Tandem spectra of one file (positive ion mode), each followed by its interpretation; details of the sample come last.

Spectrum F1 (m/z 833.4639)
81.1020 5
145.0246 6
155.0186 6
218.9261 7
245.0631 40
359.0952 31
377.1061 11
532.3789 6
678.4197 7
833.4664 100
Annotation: Likely formula C43H70O14 ([M+Na]+, ion C43H70NaO14+). It comes off at 4.4 min.
Peaks: m/z 833.4664 C43H70NaO14+ precursor; m/z 532.3789 C32H52O6+•; m/z 245.0631 C8H14NaO7+; m/z 155.0186 C3H7O7+

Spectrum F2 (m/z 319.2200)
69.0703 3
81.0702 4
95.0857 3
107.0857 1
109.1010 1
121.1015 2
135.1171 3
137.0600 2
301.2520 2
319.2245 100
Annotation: By mass alone: 135.1171 C10H15+, 109.1010 C8H13+, 107.0857 C8H11+, 95.0857 C7H11+, 81.0702 C6H9+, 69.0703 C5H9+. It comes off at 5.3 min.

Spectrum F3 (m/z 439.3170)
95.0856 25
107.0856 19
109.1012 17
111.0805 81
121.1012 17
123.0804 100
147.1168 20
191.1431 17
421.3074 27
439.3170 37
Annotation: Ion formula C29H43O3+; adduct and structure open. A better scan would help confirm this. It comes off at 5.4 min.
Peaks: m/z 439.3170 C29H43O3+ precursor; m/z 421.3074 C29H41O2+ (H2O lost); m/z 191.1431 C13H19O+; m/z 147.1168 C11H15+; m/z 123.0804 C8H11O+; m/z 111.0805 C7H11O+; m/z 109.1012 C8H13+; m/z 107.0856 C8H11+; m/z 95.0856 C7H11+

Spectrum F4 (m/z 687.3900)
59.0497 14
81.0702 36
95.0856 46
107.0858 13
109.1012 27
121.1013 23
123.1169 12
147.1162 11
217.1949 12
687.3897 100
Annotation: Likely formula C33H60O13 ([M+Na]+, ion C33H60NaO13+). This ion alone may not settle the call. It comes off at 5.3 min.
Peaks: m/z 687.3897 C33H60NaO13+ precursor; m/z 217.1949 C16H25+; m/z 147.1162 C11H15+; m/z 123.1169 C9H15+; m/z 109.1012 C8H13+; m/z 107.0858 C8H11+; m/z 95.0856 C7H11+; m/z 81.0702 C6H9+; m/z 59.0497 C3H7O+

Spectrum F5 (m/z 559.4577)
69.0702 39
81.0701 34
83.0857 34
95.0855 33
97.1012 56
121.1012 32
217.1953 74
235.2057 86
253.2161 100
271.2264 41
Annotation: Tentative composition C32H63O7+. It comes off at 5.2 min.
Structure candidates for C32H62O7 [M+H]+, most likely first: O=C(O)CCCCCCCCC(O)CCCCCCOC(=O)CCCCCCCCC(O)CCCCCCO: 7%; O=C(O)CCCCCCCCC(CCCCCCO)OC(=O)CCCCCCCCC(O)CCCCCCO: 6%; other: 87%
Peaks: m/z 271.2264 C16H31O3+; m/z 253.2161 C16H29O2+; m/z 235.2057 C16H27O+; m/z 217.1953 C16H25+; m/z 97.1012 C7H13+; m/z 95.0855 C7H11+; m/z 83.0857 C6H11+; m/z 81.0701 C6H9+; m/z 69.0702 C5H9+

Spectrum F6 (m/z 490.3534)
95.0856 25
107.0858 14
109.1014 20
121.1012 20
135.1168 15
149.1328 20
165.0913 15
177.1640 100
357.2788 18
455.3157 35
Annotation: Likely formula C29H44O5 ([M+NH4]+, ion C29H48NO5+). It comes off at 4.9 min.
Peaks: m/z 455.3157 C29H43O4+ (H2O + NH3 lost); m/z 357.2788 C24H37O2+ (C5H11NO3 lost); m/z 177.1640 C13H21+; m/z 165.0913 C10H13O2+; m/z 149.1328 C11H17+; m/z 135.1168 C10H15+; m/z 109.1014 C8H13+; m/z 107.0858 C8H11+; m/z 95.0856 C7H11+

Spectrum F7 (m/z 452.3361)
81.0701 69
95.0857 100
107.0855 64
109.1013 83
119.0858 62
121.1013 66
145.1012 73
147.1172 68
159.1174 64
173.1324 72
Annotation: Ion formula C26H46NO5+; adduct and structure open. A better scan would help confirm this. It comes off at 4.0 min.
Peaks: m/z 173.1324 C13H17+; m/z 159.1174 C12H15+; m/z 147.1172 C11H15+; m/z 145.1012 C11H13+; m/z 119.0858 C9H11+; m/z 109.1013 C8H13+; m/z 107.0855 C8H11+; m/z 95.0857 C7H11+; m/z 81.0701 C6H9+

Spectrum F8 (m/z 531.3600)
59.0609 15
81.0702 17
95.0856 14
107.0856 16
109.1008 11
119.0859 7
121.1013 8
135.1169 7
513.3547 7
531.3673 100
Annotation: By mass alone: 135.1169 C10H15+, 119.0859 C9H11+, 109.1008 C8H13+, 107.0856 C8H11+, 95.0856 C7H11+, 81.0702 C6H9+, 59.0609 C2H7N2+. It comes off at 5.3 min.

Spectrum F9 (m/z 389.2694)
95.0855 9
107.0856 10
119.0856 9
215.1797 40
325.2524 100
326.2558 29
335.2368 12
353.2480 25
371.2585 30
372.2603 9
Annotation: [M+H]+ of C24H36O4; a weak lead is 3,12-Diketocholanic acid, CC(CCC(=O)O)C1CCC2C3CCC4CC(=O)CCC4(C)C3CC(=O)C12C or something close to it. Class: Steroids and steroid derivatives. It comes off at 4.7 min.
Structure candidates for C24H36O4 [M+H]+, most likely first: 3,12-Diketocholanic acid, CC(CCC(=O)O)C1CCC2C3CCC4CC(=O)CCC4(C)C3CC(=O)C12C: 40%; 7,12-Dioxo-5beta-cholan-24-oic acid, CC(CCC(=O)O)C1CCC2C3C(=O)CC4CCCCC4(C)C3CC(=O)C12C: 4%; other: 56%
Peaks: m/z 371.2585 C24H35O3+ (H2O lost); m/z 353.2480 C24H33O2+ (2 H2O lost); m/z 335.2368 C24H31O+ (3 H2O lost); m/z 325.2524 C23H33O+ (CH2O2 + H2O lost); m/z 215.1797 C16H23+ (C8H14O4 lost); m/z 119.0856 C9H11+; m/z 107.0856 C8H11+; m/z 95.0855 C7H11+

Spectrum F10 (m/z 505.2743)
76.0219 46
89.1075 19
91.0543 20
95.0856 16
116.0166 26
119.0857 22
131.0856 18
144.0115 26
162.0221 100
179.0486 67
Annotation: Tentative composition C27H41N2O5S+. It comes off at 4.8 min.
Peaks: m/z 162.0221 C5H8NO3S+; m/z 144.0115 C5H6NO2S+; m/z 131.0856 C10H11+; m/z 119.0857 C9H11+; m/z 116.0166 C4H6NOS+; m/z 95.0856 C7H11+; m/z 91.0543 C7H7+; m/z 89.1075 C4H13N2+; m/z 76.0219 C2H6NS+

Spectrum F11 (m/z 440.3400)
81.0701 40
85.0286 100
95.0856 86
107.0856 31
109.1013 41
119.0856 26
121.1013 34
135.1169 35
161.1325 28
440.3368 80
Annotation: Likely formula C25H45NO5 ([M+H]+, ion C25H46NO5+). Class: Fatty Acyls. It comes off at 4.8 min.
Peaks: m/z 440.3368 C25H46NO5+ precursor; m/z 161.1325 C12H17+; m/z 135.1169 C10H15+; m/z 119.0856 C9H11+; m/z 109.1013 C8H13+; m/z 107.0856 C8H11+; m/z 95.0856 C7H11+; m/z 85.0286 C4H5O2+; m/z 81.0701 C6H9+

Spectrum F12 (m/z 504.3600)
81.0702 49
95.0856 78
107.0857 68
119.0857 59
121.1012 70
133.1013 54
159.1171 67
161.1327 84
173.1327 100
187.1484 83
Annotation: Tentative formulas, best first: C30H51NO3P+ (score 0.10, explains 100%). By mass alone: 173.1327 C13H17+, 161.1327 C12H17+, 159.1171 C12H15+, 133.1013 C10H13+, 119.0857 C9H11+, 107.0857 C8H11+, 95.0856 C7H11+, 81.0702 C6H9+. It comes off at 4.2 min.

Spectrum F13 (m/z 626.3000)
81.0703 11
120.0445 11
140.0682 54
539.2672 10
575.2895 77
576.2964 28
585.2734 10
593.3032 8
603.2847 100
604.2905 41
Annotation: By mass alone: 81.0703 C6H9+. It comes off at 4.7 min.

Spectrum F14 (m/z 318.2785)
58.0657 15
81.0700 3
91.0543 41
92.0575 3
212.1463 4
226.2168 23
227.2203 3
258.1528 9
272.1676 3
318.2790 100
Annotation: Likely formula C21H36NO ([M]+, ion C21H36NO+). Class: Benzene and substituted derivatives. It comes off at 3.9 min.
Structure candidates for C21H36NO [M]+, most likely first: CC(=O)CCCCCCCCCC[N+](C)(C)Cc1ccccc1 (in silico): 23%; other: 77%
Peaks: m/z 318.2790 C21H36NO+ precursor; m/z 226.2168 C14H28NO+ (C7H8 lost); m/z 91.0543 C7H7+; m/z 81.0700 C6H9+; m/z 58.0657 C3H8N+

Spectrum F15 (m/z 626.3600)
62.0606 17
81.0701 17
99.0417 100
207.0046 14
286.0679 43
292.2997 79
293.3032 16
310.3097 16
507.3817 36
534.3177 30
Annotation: By mass alone: 81.0701 C6H9+, 62.0606 C2H8NO+. It comes off at 5.2 min.

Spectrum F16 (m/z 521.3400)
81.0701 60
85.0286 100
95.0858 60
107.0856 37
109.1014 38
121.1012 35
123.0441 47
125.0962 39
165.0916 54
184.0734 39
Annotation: Tentative formulas, best first: C29H49N2O4S+ (score 0.24, explains 96%). By mass alone: 109.1014 C8H13+, 107.0856 C8H11+, 95.0858 C7H11+, 85.0286 C4H5O2+, 81.0701 C6H9+. It comes off at 4.9 min.

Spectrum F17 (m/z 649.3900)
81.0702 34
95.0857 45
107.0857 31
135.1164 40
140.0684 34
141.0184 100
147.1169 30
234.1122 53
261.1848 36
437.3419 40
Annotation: By mass alone: 147.1169 C11H15+, 135.1164 C10H15+, 107.0857 C8H11+, 95.0857 C7H11+, 81.0702 C6H9+. It comes off at 4.1 min.

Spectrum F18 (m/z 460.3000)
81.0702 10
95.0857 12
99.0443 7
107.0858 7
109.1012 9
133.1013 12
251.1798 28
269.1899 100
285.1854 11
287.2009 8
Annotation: By mass alone: 133.1013 C10H13+, 109.1012 C8H13+, 107.0858 C8H11+, 95.0857 C7H11+, 81.0702 C6H9+. It comes off at 4.5 min.

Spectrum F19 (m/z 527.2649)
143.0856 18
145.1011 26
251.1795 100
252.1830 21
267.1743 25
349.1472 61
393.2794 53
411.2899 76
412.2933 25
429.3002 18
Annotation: Tentative composition C27H43O8S+. This ion alone may not settle the call. It comes off at 4.2 min.
Peaks: m/z 429.3002 C27H41O4+ (H2O4S lost); m/z 349.1472 C19H25O4S+ (C8H18O4 lost); m/z 267.1743 C19H23O+; m/z 251.1795 C19H23+; m/z 145.1011 C11H13+; m/z 143.0856 C11H11+

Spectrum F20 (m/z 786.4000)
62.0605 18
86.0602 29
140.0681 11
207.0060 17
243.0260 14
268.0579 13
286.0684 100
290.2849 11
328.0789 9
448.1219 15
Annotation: By mass alone: 86.0602 C4H8NO+, 62.0605 C2H8NO+. It comes off at 4.9 min.

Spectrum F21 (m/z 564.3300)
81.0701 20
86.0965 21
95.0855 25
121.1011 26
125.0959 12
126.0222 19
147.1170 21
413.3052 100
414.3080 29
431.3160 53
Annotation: By mass alone: 147.1170 C11H15+, 95.0855 C7H11+, 86.0965 C5H12N+, 81.0701 C6H9+. Often a marker: 86.0965 (leucine or isoleucine immonium); isomers are possible. It comes off at 4.0 min.

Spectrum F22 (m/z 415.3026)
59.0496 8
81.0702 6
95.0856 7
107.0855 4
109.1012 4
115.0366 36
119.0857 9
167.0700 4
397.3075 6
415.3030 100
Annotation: By mass alone: 119.0857 C9H11+, 109.1012 C8H13+, 107.0855 C8H11+, 95.0856 C7H11+, 81.0702 C6H9+, 59.0496 C3H7O+. It comes off at 5.2 min.

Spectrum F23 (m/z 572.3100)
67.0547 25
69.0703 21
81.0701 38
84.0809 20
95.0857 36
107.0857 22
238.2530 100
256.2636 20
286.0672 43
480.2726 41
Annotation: By mass alone: 107.0857 C8H11+, 95.0857 C7H11+, 84.0809 C5H10N+, 81.0701 C6H9+, 69.0703 C5H9+, 67.0547 C5H7+. Often a marker: 84.0809 (lysine or pipecolate immonium); isomers are possible. It comes off at 4.9 min.

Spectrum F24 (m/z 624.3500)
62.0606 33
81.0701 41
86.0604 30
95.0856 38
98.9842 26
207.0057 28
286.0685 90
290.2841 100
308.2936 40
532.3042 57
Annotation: Tentative formulas, best first: C29H55NO11P+ (score 0.11, explains 96%). By mass alone: 95.0856 C7H11+, 86.0604 C4H8NO+, 81.0701 C6H9+, 62.0606 C2H8NO+. It comes off at 5.1 min.

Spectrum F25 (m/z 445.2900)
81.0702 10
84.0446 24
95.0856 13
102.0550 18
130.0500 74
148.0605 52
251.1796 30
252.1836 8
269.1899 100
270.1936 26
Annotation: By mass alone: 130.0500 C5H8NO3+, 102.0550 C4H8NO2+, 95.0856 C7H11+, 84.0446 C4H6NO+, 81.0702 C6H9+. Often a marker: 84.0446 (glutamate or glutamine fragment); isomers are possible. It comes off at 4.2 min.

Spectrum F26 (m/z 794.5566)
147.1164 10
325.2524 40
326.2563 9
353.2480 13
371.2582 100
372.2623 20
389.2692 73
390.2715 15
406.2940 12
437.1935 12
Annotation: Likely formula C24H36O4 ([2M+NH4]+, ion C48H76NO8+). This ion alone may not settle the call. It comes off at 4.8 min.
Peaks: m/z 437.1935 C26H29O6+; m/z 406.2940 C24H40NO4+; m/z 389.2692 C24H37O4+; m/z 371.2582 C24H35O3+; m/z 353.2480 C24H33O2+; m/z 325.2524 C23H33O+; m/z 147.1164 C11H15+

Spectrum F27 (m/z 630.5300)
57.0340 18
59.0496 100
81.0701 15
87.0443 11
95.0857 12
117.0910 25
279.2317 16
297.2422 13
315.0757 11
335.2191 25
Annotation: By mass alone: 95.0857 C7H11+, 87.0443 C4H7O2+, 81.0701 C6H9+, 59.0496 C3H7O+, 57.0340 C3H5O+. It comes off at 5.4 min.

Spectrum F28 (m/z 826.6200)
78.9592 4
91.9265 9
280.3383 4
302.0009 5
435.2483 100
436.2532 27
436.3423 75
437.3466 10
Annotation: Tentative composition C50H84NO8+. This ion alone may not settle the call. Much of the strong signal is not assigned to this ion. It comes off at 4.8 min.

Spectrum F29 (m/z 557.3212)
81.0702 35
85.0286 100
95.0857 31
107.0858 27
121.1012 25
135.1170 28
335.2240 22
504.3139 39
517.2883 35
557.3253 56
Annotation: By mass alone: 135.1170 C10H15+, 107.0858 C8H11+, 95.0857 C7H11+, 85.0286 C4H5O2+, 81.0702 C6H9+. It comes off at 4.6 min.

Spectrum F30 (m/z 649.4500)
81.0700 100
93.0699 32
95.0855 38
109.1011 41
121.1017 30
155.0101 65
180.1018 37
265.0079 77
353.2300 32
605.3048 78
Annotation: By mass alone: 109.1011 C8H13+, 95.0855 C7H11+, 93.0699 C7H9+, 81.0700 C6H9+. It comes off at 5.2 min.

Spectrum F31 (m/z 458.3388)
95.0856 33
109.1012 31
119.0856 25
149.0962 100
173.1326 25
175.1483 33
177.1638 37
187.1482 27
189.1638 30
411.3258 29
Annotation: Tentative formulas, best first: C25H49NO4P+ (score 0.37, explains 100%). By mass alone: 173.1326 C13H17+, 119.0856 C9H11+, 109.1012 C8H13+, 95.0856 C7H11+. It comes off at 5.2 min.

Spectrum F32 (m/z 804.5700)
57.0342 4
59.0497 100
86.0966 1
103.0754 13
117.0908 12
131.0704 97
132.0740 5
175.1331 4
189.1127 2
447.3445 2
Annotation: Tentative composition C39H82NO15+. It comes off at 5.1 min.
Structure candidates for C39H78O15 [M+NH4]+, most likely first: CC(O)COC(C)COC(C)COC(C)COC(C)COC(C)COC(C)COC(C)COC(C)COC(C)COC(C)COC(C)COC(C)C(=O)O (in silico): 11%; CC(O)COC(C)COC(C)COC(C)COC(C)COC(C)COC(C)COC(C)COC(C)COC(C)COC(C)COC(C)COCCC(=O)O: 6%; other: 83%
Peaks: m/z 175.1331 C9H19O3+; m/z 131.0704 C6H11O3+; m/z 117.0908 C6H13O2+; m/z 103.0754 C5H11O2+; m/z 59.0497 C3H7O+

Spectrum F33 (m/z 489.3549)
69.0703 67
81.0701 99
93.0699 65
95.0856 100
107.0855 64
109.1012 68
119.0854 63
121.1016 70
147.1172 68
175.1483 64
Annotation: Ion formula C30H49O5+; adduct and structure open. A better scan would help confirm this. It comes off at 5.1 min.
Peaks: m/z 175.1483 C13H19+; m/z 147.1172 C11H15+; m/z 119.0854 C9H11+; m/z 109.1012 C8H13+; m/z 107.0855 C8H11+; m/z 95.0856 C7H11+; m/z 93.0699 C7H9+; m/z 81.0701 C6H9+; m/z 69.0703 C5H9+

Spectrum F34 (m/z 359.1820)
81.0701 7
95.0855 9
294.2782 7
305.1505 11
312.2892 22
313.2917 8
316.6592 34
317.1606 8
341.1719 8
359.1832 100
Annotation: Likely formula C19H28O5 ([M+Na]+, ion C19H28NaO5+). It comes off at 4.3 min.

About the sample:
Species: Mus musculus
Acquired on: Q Exactive
Preparation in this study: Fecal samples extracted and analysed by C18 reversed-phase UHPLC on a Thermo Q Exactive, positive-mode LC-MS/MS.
Method: C18 RP UHPLC, Q Exactive, positive mode
Treatment: control (no sleep disruption)
Material: feces
Strain: C57BL/6N
Time: day 2 of sleep disruption
Medium: regular chow diet
Latitude and longitude as deposited: 42.06 N, 87.67 W
Study: ONR MouseStudy
